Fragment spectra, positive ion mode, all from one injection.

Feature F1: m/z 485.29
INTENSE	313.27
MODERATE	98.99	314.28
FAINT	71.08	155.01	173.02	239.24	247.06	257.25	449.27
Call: Probably LPG 16:0, C22H45O9P, as [M+H]+. A better scan would help confirm this. Confidence 0.75. It comes off at 4.0 min.

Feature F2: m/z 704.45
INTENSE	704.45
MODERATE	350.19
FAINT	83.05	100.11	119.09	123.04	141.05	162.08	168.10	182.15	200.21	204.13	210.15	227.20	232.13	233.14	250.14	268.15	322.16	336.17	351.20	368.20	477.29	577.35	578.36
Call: [M+Na]+ of C36H63N3O9; a weak lead is Enniatin A, CCC(C)C1C(=O)OC(C(C)C)C(=O)N(C)C(C(C)CC)C(=O)OC(C(C)C)C(=O)N(C)C(C(C)CC)C(=O)OC(C(C)C)C(=O)N1C or something close to it. Likely class: Peptidomimetics. Confidence 0.61. It comes off at 4.6 min.
Chance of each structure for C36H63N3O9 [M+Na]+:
Enniatin A, CCC(C)C1C(=O)OC(C(C)C)C(=O)N(C)C(C(C)CC)C(=O)OC(C(C)C)C(=O)N(C)C(C(C)CC)C(=O)OC(C(C)C)C(=O)N1C 0.61
Enniatin A2, CCC(C)C1C(=O)OC(C(C)C)C(=O)N(C)C(C(C)CC)C(=O)OC(C(C)C)C(=O)N(C)C(CC(C)C)C(=O)OC(C(C)C)C(=O)N1C 0.08
Enniatin C, CC(C)CC1C(=O)OC(C(C)C)C(=O)N(C)C(CC(C)C)C(=O)OC(C(C)C)C(=O)N(C)C(CC(C)C)C(=O)OC(C(C)C)C(=O)N1C 0.06
something else 0.25

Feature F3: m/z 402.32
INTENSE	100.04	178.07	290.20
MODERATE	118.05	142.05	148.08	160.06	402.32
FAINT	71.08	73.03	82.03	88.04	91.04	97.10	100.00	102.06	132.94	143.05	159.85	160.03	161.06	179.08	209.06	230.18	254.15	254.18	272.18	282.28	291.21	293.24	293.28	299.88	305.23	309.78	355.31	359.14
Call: [M+H]+ of C22H43NO5; best candidate, uncertain: CCCCC(CC)COC(=O)CCN(O)CCC(=O)OCC(CC)CCCC. Confidence 0.66. It comes off at 4.7 min.
Chance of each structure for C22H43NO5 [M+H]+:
CCCCC(CC)COC(=O)CCN(O)CCC(=O)OCC(CC)CCCC 0.66
something else 0.34

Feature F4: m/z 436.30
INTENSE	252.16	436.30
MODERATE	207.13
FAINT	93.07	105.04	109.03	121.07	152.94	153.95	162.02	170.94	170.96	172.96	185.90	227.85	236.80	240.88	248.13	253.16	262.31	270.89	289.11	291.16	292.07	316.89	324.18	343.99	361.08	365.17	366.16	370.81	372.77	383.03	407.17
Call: C23H43NNaO5+; most likely C23H43NO5 as [M+Na]+. No structure assigned. This ion alone may not settle the call. Confidence 0.89. It comes off at 4.9 min.

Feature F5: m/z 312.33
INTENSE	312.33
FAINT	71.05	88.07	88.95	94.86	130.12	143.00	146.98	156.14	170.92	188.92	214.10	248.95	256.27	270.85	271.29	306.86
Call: Tentative composition C20H42NO+. A better scan would help confirm this. Confidence 0.79. It comes off at 5.1 min.

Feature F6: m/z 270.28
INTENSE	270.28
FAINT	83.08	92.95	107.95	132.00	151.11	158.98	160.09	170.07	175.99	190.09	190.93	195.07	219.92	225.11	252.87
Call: Tentative composition C17H36NO+. A better scan would help confirm this. It comes off at 5.1 min.

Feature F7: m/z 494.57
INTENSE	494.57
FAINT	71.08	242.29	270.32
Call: Tentative composition C34H72N+. Confidence 0.64. It comes off at 5.2 min.
Chance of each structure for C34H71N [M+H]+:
N-hexadecyloctadecan-2-amine, CCCCCCCCCCCCCCCCNC(C)CCCCCCCCCCCCCCCC 0.13
something else 0.87

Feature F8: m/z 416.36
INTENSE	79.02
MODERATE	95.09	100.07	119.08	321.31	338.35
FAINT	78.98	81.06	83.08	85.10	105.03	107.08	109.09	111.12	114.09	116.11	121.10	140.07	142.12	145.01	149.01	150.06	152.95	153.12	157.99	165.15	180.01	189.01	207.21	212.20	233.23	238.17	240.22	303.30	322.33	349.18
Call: Tentative composition C27H46NO2+. A better scan would help confirm this. It comes off at 5.3 min.

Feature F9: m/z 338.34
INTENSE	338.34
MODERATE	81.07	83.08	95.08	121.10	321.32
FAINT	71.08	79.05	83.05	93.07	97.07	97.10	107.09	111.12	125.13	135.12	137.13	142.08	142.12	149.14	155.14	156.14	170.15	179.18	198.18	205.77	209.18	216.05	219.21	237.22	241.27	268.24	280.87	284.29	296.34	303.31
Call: A weak lead: FA 22:1 amide, C22H43NO, [M+H]+. Confidence 0.62. It comes off at 5.3 min.

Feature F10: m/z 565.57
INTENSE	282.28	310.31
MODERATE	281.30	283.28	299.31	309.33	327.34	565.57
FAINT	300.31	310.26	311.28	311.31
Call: [M+H]+ of C36H72N2O2; probably N-[2-(hexadecanoylamino)ethyl]octadecanamide, CCCCCCCCCCCCCCCCCC(=O)NCCNC(=O)CCCCCCCCCCCCCCC or a near isomer. Confidence 0.73. It comes off at 5.6 min.
Chance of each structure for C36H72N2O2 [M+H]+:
N-[2-(hexadecanoylamino)ethyl]octadecanamide, CCCCCCCCCCCCCCCCCC(=O)NCCNC(=O)CCCCCCCCCCCCCCC 0.73
something else 0.27

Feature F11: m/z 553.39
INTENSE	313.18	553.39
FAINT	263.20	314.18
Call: C30H58NaO5S+; most likely C30H58O5S as [M+Na]+. No structure assigned. Confidence 0.71. It comes off at 5.8 min.
Chance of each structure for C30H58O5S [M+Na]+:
Didodecyl 3,3'-sulphinylbispropionate, CCCCCCCCCCCCOC(=O)CC[S+]([O-])CCC(=O)OCCCCCCCCCCCC 0.37
something else 0.63

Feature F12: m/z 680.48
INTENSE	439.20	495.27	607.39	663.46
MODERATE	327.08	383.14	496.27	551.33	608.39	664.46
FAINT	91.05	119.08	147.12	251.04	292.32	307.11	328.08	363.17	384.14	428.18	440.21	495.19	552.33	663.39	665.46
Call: [M+NH4]+ of C42H63O4P, probably Tris(2,4-di-tert-butylphenyl)phosphate, CC(C)(C)c1ccc(OP(=O)(Oc2ccc(C(C)(C)C)cc2C(C)(C)C)Oc2ccc(C(C)(C)C)cc2C(C)(C)C)c(C(C)(C)C)c1. Likely class: Organic phosphoric acids and derivatives. Confidence 0.84. It comes off at 6.9 min.
Chance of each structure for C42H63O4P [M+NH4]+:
Tris(2,4-di-tert-butylphenyl)phosphate, CC(C)(C)c1ccc(OP(=O)(Oc2ccc(C(C)(C)C)cc2C(C)(C)C)Oc2ccc(C(C)(C)C)cc2C(C)(C)C)c(C(C)(C)C)c1 0.84
something else 0.16

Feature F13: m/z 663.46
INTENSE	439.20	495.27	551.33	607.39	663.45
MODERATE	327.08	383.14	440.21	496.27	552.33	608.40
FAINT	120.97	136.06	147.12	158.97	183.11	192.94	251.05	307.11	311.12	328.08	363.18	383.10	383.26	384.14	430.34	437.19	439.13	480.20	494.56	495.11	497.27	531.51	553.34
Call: [M+H]+ of C42H63O4P, probably Tris(2,4-di-tert-butylphenyl)phosphate, CC(C)(C)c1ccc(OP(=O)(Oc2ccc(C(C)(C)C)cc2C(C)(C)C)Oc2ccc(C(C)(C)C)cc2C(C)(C)C)c(C(C)(C)C)c1. Confidence 0.82. It comes off at 6.9 min.
Chance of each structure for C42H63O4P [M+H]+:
Tris(2,4-di-tert-butylphenyl)phosphate, CC(C)(C)c1ccc(OP(=O)(Oc2ccc(C(C)(C)C)cc2C(C)(C)C)Oc2ccc(C(C)(C)C)cc2C(C)(C)C)c(C(C)(C)C)c1 0.82
something else 0.18

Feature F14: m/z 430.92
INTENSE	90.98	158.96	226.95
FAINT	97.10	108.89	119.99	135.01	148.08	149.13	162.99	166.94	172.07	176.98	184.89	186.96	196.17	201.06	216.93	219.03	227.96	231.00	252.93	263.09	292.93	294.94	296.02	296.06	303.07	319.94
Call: Likely inorganic or metal-containing ion. Confidence 0.80. It comes off at 7.0 min.

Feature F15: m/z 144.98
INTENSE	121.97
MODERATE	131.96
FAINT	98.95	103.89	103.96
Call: Likely inorganic or metal-containing ion. Confidence 0.80. It comes off at 7.2 min.

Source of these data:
Acquired on: Maxis II HD Bruker q-TOF
Run type: standard
Title: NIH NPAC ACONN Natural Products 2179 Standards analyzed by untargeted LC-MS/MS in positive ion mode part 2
